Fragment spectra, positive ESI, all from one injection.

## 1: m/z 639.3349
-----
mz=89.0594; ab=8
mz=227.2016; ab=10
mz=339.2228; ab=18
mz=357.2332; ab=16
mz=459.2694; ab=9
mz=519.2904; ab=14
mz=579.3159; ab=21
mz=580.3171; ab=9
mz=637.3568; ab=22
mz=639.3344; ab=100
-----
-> Best ion formula, uncertain: C31H52NaO12+. This scan alone may not settle the call. Observed at 6.5 min.

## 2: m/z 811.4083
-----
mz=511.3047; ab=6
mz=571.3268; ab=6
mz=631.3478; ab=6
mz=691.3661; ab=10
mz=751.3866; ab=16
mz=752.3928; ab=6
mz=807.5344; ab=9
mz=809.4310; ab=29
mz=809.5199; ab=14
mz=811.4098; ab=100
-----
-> Best ion formula, uncertain: C39H64NaO16+. This scan alone may not settle the call. Observed at 6.5 min.

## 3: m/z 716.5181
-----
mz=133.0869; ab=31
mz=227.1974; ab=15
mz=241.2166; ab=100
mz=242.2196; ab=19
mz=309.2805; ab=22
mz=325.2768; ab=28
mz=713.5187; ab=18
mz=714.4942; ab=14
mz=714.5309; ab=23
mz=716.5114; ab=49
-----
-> Best ion formula, uncertain: C39H75NO8P+. This scan alone may not settle the call. Observed at 6.5 min.
Assigned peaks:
  241.2166: C15H29O2+
  309.2805: C20H37O2+
  325.2768: C20H37O3+

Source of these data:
Organism: Homo sapiens
Instrument: maXis impact HD
Sample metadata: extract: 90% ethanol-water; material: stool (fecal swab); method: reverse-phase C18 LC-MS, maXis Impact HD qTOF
Data set: American Gut Phase 1 - Metabolomics
Tags: human, stool, fecal, metabolome
